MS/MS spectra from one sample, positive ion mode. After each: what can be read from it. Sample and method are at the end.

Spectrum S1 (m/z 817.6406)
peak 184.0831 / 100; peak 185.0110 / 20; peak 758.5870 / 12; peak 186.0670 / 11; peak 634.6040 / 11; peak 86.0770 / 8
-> Tentative composition C45H90N2O8P+. This ion alone may not settle the call. RT = 1763 s.
Annotated peaks: 184.0831 = C8H12N2O3+•; 185.0110 = C6H6N2O3P+

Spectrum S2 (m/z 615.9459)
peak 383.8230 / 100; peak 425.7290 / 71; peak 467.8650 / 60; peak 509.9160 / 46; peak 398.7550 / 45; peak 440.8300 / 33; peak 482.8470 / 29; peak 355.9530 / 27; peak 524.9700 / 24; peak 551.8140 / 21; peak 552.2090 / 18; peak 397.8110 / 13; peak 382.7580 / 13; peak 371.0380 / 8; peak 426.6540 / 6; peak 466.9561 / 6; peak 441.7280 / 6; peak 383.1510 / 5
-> Reads as inorganic or metal-containing ion. RT = 1763 s

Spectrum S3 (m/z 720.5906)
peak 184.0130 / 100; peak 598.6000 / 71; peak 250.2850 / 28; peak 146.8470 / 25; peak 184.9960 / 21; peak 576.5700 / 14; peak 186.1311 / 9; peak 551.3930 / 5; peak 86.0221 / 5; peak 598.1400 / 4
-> Tentative composition C40H83NO7P+. RT = 1763 s

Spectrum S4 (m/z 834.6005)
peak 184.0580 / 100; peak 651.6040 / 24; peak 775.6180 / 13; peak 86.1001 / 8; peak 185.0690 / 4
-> Tentative composition C48H85NO8P+. RT = 1763 s

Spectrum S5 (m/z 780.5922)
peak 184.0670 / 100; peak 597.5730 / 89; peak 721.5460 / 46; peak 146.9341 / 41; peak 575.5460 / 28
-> Tentative composition C45H83NO7P+. This scan alone may not settle the call. RT = 1764 s

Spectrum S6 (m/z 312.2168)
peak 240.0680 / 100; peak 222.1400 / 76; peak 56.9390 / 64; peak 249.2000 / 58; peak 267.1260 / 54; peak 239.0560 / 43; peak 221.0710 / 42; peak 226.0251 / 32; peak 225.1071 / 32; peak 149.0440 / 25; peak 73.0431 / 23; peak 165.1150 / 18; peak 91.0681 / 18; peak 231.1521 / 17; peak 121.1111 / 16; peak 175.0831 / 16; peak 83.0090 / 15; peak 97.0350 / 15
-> Tentative composition C17H30NO4+. Much of the strong signal is not assigned to this ion. RT = 1764 s

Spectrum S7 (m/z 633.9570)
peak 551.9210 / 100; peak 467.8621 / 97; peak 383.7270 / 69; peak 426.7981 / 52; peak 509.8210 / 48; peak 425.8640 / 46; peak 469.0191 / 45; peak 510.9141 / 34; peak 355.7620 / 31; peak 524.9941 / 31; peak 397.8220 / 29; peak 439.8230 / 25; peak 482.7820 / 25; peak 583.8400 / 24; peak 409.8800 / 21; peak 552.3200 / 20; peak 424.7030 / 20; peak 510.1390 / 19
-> Reads as inorganic or metal-containing ion. RT = 1764 s

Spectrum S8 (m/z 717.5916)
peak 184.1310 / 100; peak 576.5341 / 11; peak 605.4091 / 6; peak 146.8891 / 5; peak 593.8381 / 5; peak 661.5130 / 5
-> Tentative composition C40H82N2O6P+. This scan alone may not settle the call. Much of the strong signal is not assigned to this ion. RT = 1764 s

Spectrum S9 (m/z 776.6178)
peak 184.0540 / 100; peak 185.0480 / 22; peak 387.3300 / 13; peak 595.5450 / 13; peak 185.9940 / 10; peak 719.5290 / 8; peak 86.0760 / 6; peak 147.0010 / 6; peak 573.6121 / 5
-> Ion formula C43H87NO8P+; adduct and structure open. This scan alone may not settle the call. RT = 1764 s

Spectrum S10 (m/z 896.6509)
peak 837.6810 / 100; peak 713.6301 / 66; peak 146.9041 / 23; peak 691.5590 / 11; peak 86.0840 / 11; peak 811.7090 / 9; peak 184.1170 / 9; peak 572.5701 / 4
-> Tentative composition C52H92NNaO7P+. This scan alone may not settle the call. RT = 1764 s

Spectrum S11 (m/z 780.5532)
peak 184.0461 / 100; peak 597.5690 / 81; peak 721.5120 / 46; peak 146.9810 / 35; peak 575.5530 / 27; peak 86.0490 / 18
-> Tentative composition C44H79NO8P+. This scan alone may not settle the call. RT = 1765 s.
Annotated peaks: 721.5120 = C42H74O7P+ (C2H5NO lost)

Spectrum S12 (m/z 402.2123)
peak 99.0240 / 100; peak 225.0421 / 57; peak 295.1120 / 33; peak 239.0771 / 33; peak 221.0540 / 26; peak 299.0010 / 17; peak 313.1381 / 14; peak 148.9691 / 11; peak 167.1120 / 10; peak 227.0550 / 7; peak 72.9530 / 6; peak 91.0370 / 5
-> Reads as siloxane background ion. This scan alone may not settle the call. RT = 1766 s

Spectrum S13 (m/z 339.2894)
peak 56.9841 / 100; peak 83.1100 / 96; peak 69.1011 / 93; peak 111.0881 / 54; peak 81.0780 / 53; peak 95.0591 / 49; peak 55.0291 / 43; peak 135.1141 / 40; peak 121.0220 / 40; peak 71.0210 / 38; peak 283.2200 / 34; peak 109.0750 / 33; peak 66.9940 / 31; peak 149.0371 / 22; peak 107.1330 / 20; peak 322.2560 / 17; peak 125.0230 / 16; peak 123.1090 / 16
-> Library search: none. No confident formula. RT = 1766 s

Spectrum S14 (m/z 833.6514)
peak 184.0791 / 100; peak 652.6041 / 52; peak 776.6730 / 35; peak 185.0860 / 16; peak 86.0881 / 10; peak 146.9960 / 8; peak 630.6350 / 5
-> Ion formula C47H91N2NaO6P+; adduct and structure open. This scan alone may not settle the call. RT = 1766 s

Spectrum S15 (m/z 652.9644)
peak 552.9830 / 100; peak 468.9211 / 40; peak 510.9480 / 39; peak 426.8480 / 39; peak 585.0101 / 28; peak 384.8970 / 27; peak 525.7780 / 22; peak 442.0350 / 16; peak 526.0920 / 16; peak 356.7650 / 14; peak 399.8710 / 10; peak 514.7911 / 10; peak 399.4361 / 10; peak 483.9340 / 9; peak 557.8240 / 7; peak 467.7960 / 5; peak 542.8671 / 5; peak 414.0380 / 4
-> Reads as inorganic or metal-containing ion. RT = 1766 s

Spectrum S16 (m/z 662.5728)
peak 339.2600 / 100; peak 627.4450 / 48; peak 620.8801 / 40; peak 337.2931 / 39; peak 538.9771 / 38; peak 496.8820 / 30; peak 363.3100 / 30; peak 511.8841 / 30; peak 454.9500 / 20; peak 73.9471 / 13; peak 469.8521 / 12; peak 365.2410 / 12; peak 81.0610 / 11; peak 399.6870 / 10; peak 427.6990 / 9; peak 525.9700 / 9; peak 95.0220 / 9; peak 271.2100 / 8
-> Tentative composition C41H76NO5+. Much of the strong signal is not assigned to this ion. RT = 1766 s

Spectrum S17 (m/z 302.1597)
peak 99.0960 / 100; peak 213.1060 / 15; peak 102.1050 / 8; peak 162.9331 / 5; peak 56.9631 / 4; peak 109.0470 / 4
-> Ion formula C14H24NO6+; adduct and structure open. This scan alone may not settle the call. Much of the strong signal is not assigned to this ion. RT = 1766 s

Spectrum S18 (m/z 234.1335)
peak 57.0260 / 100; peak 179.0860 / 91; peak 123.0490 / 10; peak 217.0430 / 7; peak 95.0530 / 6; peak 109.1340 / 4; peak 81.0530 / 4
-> Tentative composition C10H20NO5+. Much of the strong signal is not assigned to this ion. RT = 1767 s

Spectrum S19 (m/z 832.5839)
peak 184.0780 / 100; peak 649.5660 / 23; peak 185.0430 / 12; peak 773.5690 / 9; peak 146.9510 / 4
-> Tentative composition C48H83NO8P+. Much of the strong signal is not assigned to this ion. RT = 1767 s

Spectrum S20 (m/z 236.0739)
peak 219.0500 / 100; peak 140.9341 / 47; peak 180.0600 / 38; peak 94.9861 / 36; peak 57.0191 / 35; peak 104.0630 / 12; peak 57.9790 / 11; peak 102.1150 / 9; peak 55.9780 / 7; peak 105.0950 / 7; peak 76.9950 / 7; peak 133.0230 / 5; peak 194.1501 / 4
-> Tentative composition C12H14NO2S+. RT = 1767 s

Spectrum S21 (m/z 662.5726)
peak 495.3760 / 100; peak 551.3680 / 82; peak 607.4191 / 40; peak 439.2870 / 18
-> Tentative composition C41H76NO5+. This scan alone may not settle the call. Much of the strong signal is not assigned to this ion. RT = 1767 s

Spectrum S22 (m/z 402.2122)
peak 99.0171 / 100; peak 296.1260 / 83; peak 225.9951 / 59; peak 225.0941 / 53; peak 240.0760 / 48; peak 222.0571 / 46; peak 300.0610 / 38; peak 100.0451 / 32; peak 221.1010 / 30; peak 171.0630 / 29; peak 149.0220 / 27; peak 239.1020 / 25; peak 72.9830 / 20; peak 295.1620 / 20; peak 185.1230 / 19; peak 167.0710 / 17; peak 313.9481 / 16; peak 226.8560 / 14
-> Reads as siloxane background ion. This scan alone may not settle the call. RT = 1767 s

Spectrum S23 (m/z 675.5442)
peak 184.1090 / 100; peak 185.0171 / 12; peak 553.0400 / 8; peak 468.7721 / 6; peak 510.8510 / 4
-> Tentative composition C37H76N2O6P+. RT = 1767 s.
Annotated peaks: 184.1090 = C6H19NO3P+

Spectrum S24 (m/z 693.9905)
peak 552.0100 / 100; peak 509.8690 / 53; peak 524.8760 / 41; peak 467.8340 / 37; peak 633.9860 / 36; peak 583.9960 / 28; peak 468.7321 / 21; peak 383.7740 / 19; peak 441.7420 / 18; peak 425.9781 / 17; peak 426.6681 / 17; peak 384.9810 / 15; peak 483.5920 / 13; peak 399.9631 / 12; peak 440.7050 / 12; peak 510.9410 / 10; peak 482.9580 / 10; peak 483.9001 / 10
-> Reads as inorganic or metal-containing ion. RT = 1767 s

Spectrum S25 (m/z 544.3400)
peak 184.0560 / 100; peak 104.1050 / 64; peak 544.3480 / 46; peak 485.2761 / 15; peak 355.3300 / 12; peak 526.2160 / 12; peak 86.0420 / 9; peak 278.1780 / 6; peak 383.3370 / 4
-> Tentative composition C26H52NNaO7P+. This ion alone may not settle the call. RT = 1768 s

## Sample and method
Organism: Homo sapiens
Mass spectrometer: Orbitrap Eclipse
Run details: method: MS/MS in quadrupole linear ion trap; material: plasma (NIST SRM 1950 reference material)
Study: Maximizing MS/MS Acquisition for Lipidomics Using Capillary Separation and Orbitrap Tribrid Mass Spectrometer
